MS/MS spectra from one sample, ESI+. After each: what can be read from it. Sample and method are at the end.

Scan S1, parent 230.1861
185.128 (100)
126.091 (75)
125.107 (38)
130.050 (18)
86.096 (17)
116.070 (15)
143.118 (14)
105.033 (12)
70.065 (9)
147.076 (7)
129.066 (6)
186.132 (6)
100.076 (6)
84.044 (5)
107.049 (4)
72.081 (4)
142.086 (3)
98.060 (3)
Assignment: Best ion formula, uncertain: C11H24N3O2+. Confidence 0.81. Eluted at 44 s.
Annotated peaks: m/z 70.065 C4H8N+; m/z 84.044 C4H6NO+; m/z 86.096 C5H12N+; m/z 100.076 C5H10NO+; m/z 105.033 C7H5O+; m/z 107.049 C7H7O+; m/z 116.070 C5H10NO2+; m/z 125.107 C7H13N2+; m/z 126.091 C7H12NO+; m/z 129.066 C5H9N2O2+; m/z 143.118 C7H15N2O+; m/z 185.128 C9H17N2O2+

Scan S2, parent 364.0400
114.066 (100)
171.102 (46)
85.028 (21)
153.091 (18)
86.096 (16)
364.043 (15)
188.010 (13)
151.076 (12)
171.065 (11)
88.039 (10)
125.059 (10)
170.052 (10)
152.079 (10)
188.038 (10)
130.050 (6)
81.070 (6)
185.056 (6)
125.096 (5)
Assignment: Small ions: 151.076 C9H11O2+, 130.050 C5H8NO3+, 125.096 C8H13O+, 125.059 C7H9O2+, 114.066 C4H8N3O+, 88.039 C3H6NO2+, 86.096 C5H12N+, 85.028 C4H5O2+, 81.070 C6H9+. Possible markers: 86.096 (leucine or isoleucine immonium). No confident formula. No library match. Eluted at 45 s.

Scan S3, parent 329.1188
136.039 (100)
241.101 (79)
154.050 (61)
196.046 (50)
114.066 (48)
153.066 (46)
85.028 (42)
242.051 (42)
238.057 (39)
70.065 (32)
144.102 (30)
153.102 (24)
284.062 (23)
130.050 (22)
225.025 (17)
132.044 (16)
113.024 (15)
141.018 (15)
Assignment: Precursor loses C2H7N to 284.062, C3H9NO2 to 238.057. Small ions: 130.050 C5H8NO3+, 114.066 C4H8N3O+, 113.024 C5H5O3+, 85.028 C4H5O2+, 70.065 C4H8N+. Possible markers: 70.065 (proline immonium). No confident formula. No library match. Eluted at 43 s.

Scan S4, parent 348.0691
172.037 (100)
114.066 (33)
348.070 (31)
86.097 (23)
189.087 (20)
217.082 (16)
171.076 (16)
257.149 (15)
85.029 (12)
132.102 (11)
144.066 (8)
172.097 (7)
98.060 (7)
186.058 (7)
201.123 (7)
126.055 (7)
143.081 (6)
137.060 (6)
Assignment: Best ion formula, uncertain: C14H15NNaO8+. A better scan would help confirm this. Eluted at 44 s.

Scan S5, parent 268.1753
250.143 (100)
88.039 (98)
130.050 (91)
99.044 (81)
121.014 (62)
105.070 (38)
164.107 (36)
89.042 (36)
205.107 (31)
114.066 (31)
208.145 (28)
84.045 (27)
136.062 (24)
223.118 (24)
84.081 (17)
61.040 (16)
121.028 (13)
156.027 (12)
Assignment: Best ion formula, uncertain: C11H26NO6+. The call may need more than this one scan. Confidence 0.52. Eluted at 46 s.
Annotated peaks: m/z 99.044 C5H7O2+; m/z 105.070 C8H9+; m/z 121.014 C3H5O5+; m/z 121.028 C7H5O2+; m/z 164.107 C10H14NO+; m/z 205.107 C9H17O5+; m/z 223.118 C9H19O6+

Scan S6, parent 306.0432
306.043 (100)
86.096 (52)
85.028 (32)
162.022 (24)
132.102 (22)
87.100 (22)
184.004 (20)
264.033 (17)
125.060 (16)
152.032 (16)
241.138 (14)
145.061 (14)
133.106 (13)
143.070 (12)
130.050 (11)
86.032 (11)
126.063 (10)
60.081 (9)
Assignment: C9H17NNaO5S2+; most likely C9H17NO5S2 as [M+Na]+. No structure assigned. This ion alone may not settle the call. Confidence 0.70. Eluted at 47 s.
Annotated peaks: m/z 60.081 C3H10N+; m/z 85.028 C4H5O2+; m/z 86.096 C5H12N+; m/z 125.060 C7H9O2+; m/z 130.050 C5H8NO3+; m/z 132.102 C6H14NO2+; m/z 143.070 C7H11O3+; m/z 152.032 C5H7NNaO3+; m/z 162.022 C5H8NO3S+; m/z 184.004 C5H7NNaO3S+; m/z 264.033 C7H15NNaO4S2+; m/z 306.043 precursor

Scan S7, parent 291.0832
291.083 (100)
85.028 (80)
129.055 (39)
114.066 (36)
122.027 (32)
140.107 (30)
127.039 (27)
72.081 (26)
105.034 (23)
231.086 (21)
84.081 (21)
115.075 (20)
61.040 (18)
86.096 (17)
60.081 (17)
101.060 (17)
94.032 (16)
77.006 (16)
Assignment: Small ions: 129.055 C6H9O3+, 127.039 C6H7O3+, 115.075 C6H11O2+, 114.066 C4H8N3O+, 101.060 C5H9O2+, 86.096 C5H12N+, 85.028 C4H5O2+, 84.081 C5H10N+, 72.081 C4H10N+, 60.081 C3H10N+. Possible markers: 86.096 (leucine or isoleucine immonium), 85.028 (the acylcarnitine marker), 84.081 (lysine or pipecolate immonium). No confident formula. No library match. Eluted at 44 s.

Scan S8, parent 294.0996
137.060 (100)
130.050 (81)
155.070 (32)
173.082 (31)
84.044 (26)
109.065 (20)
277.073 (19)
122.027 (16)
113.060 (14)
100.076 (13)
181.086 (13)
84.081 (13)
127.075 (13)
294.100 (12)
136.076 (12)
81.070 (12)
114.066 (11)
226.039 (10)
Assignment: C11H20NO6S+; most likely C11H19NO6S as [M+H]+. No structure assigned. A better scan would help confirm this. Confidence 0.81. Eluted at 43 s.
Annotated peaks: m/z 81.070 C6H9+; m/z 84.044 C4H6NO+; m/z 84.081 C5H10N+; m/z 100.076 C5H10NO+; m/z 109.065 C7H9O+; m/z 113.060 C6H9O2+; m/z 122.027 C3H8NO2S+; m/z 127.075 C7H11O2+; m/z 130.050 C5H8NO3+; m/z 136.076 C8H10NO+; m/z 137.060 C8H9O2+; m/z 155.070 C8H11O3+; m/z 173.082 C8H13O4+; m/z 181.086 C10H13O3+; m/z 226.039 C6H12NO6S+; m/z 277.073 C11H17O6S+; m/z 294.100 precursor

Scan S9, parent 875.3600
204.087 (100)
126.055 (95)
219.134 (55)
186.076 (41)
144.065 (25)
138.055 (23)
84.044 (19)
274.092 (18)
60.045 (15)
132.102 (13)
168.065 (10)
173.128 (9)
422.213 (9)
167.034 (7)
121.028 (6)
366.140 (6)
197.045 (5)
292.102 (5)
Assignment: Best ion formula, uncertain: C34H59N4O22+. Confidence 0.68. Eluted at 42 s.
Annotated peaks: m/z 60.045 C2H6NO+; m/z 84.044 C4H6NO+; m/z 121.028 C7H5O2+; m/z 126.055 C6H8NO2+; m/z 132.102 C6H14NO2+; m/z 138.055 C7H8NO2+; m/z 144.065 C6H10NO3+; m/z 167.034 C8H7O4+; m/z 168.065 C8H10NO3+; m/z 173.128 C8H17N2O2+; m/z 186.076 C8H12NO4+; m/z 197.045 C9H9O5+; m/z 204.087 C8H14NO5+; m/z 219.134 C9H19N2O4+; m/z 274.092 C11H16NO7+; m/z 292.102 C11H18NO8+; m/z 366.140 C14H24NO10+; m/z 422.213 C17H32N3O9+

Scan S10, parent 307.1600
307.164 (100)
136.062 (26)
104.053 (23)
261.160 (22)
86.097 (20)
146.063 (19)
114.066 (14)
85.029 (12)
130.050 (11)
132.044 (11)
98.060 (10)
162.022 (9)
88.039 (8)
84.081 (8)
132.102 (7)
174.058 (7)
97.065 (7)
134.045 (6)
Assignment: Small ions: 136.062 C5H6N5+, 130.050 C5H8NO3+, 114.066 C4H8N3O+, 98.060 C5H8NO+, 97.065 C6H9O+, 88.039 C3H6NO2+, 86.097 C5H12N+, 85.029 C4H5O2+, 84.081 C5H10N+. Possible markers: 136.062 (protonated adenine), 86.097 (leucine or isoleucine immonium), 84.081 (lysine or pipecolate immonium). No confident formula. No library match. Eluted at 45 s.

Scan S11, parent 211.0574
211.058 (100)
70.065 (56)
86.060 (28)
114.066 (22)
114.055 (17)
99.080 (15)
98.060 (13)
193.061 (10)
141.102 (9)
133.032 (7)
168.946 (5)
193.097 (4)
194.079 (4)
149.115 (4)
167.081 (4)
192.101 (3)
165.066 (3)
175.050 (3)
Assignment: Small ions: 114.066 C4H8N3O+, 99.080 C6H11O+. No confident formula. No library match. Eluted at 43 s.

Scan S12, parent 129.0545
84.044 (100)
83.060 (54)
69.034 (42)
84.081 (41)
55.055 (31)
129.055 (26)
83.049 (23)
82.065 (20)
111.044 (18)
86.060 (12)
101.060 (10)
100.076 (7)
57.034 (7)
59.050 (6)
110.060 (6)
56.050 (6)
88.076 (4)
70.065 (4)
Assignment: Precursor loses H2O to 111.044, CH2O2 to 83.049, C2H4O2 to 69.034, C2H2O3 to 55.055. Small ions: 111.044 C6H7O2+, 101.060 C5H9O2+, 84.044 C4H6NO+, 83.060 C4H7N2+, 83.049 C5H7O+, 69.034 C4H5O+, 59.050 C3H7O+, 57.034 C3H5O+, 56.050 C3H6N+, 55.055 C4H7+. Possible markers: 84.044 (glutamate or glutamine fragment). No confident formula. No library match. Eluted at 46 s.

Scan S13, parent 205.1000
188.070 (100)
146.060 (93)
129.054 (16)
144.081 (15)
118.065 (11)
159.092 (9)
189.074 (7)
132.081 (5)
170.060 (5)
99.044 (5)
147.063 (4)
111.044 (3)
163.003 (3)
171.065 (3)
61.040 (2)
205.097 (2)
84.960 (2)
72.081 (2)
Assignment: No confident formula. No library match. Eluted at 47 s.

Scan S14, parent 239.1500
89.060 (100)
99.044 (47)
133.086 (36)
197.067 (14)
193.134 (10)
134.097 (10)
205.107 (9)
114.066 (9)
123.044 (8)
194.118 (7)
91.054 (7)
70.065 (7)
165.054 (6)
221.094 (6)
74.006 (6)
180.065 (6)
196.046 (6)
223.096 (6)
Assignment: Small ions: 134.097 C9H12N+, 133.086 C6H13O3+, 114.066 C4H8N3O+, 91.054 C7H7+, 89.060 C4H9O2+, 70.065 C4H8N+. Possible markers: 133.086 (polyethylene glycol unit), 89.060 (polyethylene glycol unit). No confident formula. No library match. Eluted at 48 s.

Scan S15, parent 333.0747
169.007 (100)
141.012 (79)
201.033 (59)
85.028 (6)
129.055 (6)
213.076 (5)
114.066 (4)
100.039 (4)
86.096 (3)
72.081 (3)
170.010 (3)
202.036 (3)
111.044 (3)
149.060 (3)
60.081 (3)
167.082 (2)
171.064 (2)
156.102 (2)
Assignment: [M+H]+ of C12H16N2O7S, probably COC(=O)Cc1cn(C2OC(CO)C(O)C2O)c(=S)[nH]c1=O. Likely class: Pyrimidine nucleosides. Confidence 0.74. Eluted at 48 s.
Annotated peaks: m/z 85.028 C4H5O2+; m/z 129.055 C6H9O3+; m/z 141.012 C5H5N2OS+; m/z 169.007 C6H5N2O2S+; m/z 201.033 C7H9N2O3S+ (piece *n1cc(CC(=O)OC)c(=O)[nH]c1=S); m/z 213.076 C10H13O5+
Chance of each structure: COC(=O)Cc1cn(C2OC(CO)C(O)C2O)c(=S)[nH]c1=O as [M+H]+ 0.74; COC(=O)CSc1[nH]c(=O)cc[n+]1C1OC(CO)C(O)C1O as [M+H]+ 0.04; other 0.22

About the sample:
Sample origin: Homo sapiens
Instrument: Q Exactive
Preparation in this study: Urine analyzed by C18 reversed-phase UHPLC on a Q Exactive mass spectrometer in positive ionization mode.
Method: C18 RP-UHPLC positive mode, Q Exactive
Material: urine
Clinical group: type 1 diabetes
Dataset: SEED Grants - - Urine
